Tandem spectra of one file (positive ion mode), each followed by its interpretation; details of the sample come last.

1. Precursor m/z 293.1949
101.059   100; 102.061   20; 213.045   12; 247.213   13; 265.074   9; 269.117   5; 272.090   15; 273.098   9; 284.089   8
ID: Ion formula probably C14H29O6+. (p = 0.51). tR 205 s.

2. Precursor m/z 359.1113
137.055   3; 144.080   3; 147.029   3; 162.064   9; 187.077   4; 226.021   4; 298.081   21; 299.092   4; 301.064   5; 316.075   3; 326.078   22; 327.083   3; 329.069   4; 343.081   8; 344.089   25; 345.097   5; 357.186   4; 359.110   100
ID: Peaks explained: 345.097 C18H17O7+, 343.081 C18H15O7+, 299.092 C17H15O5+, 147.029 C5H7O5+. C19H19O7+; most likely C19H18O7 as [M+H]+. No structure assigned. Class: Flavonoids. (p = 0.90). tR 235 s.
Ranked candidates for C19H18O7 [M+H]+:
  COc1cc(OC)c2c(=O)c(O)c(-c3ccc(OC)c(OC)c3)oc2c1: 23%
  none of these: 77%

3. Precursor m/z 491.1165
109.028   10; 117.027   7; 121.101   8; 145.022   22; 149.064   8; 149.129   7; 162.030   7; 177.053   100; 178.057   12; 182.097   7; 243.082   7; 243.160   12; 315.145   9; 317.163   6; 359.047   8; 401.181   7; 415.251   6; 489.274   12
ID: Ion formula probably C23H23O12+. A better scan would help confirm this. (p = 0.90). tR 203 s.

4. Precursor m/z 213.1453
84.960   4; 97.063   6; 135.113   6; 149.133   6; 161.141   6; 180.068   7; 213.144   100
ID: Ion formula probably C10H22NaO3+. Another ion of the same compound would help confirm this. tR 226 s.

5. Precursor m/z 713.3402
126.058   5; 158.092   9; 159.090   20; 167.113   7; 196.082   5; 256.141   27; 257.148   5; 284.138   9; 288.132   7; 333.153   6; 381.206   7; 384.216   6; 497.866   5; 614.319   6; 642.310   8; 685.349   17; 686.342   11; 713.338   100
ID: C37H45N8O7+; most likely C37H44N8O7 as [M+H]+. No structure assigned. Class: Carboxylic acids and derivatives. A better scan would help confirm this. (p = 0.93). tR 232 s.
Ranked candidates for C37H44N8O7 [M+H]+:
  CC1NC(=O)CNC(=O)CNC(=O)C(Cc2ccccc2)NC(=O)C(Cc2c[nH]c3ccccc23)NC(=O)C2CCCN2C(=O)C2CCCN2C1=O (in silico): 19%
  none of these: 81%

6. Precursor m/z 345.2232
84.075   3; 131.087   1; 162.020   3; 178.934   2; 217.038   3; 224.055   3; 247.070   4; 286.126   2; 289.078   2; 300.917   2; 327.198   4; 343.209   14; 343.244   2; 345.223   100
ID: Ion formula probably C16H34NaO6+. Another ion of the same compound would help confirm this. tR 225 s.

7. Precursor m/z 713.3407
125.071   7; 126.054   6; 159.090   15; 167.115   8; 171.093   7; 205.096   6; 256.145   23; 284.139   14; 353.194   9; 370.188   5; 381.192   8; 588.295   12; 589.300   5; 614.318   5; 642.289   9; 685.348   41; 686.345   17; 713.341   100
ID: Ion formula probably C37H45N8O7+. (p = 0.57). tR 234 s.

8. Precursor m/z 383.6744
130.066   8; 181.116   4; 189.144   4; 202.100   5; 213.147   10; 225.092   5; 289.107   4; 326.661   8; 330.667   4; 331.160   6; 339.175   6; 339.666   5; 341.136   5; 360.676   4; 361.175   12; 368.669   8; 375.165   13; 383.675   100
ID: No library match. No confident formula. Low-mass fragments fit 130.066 C9H8N+. Possible markers: 130.066 (indole methylene). tR 233 s.

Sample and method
Source: Citrus sinensis
Acquired on: maXis 4G
Study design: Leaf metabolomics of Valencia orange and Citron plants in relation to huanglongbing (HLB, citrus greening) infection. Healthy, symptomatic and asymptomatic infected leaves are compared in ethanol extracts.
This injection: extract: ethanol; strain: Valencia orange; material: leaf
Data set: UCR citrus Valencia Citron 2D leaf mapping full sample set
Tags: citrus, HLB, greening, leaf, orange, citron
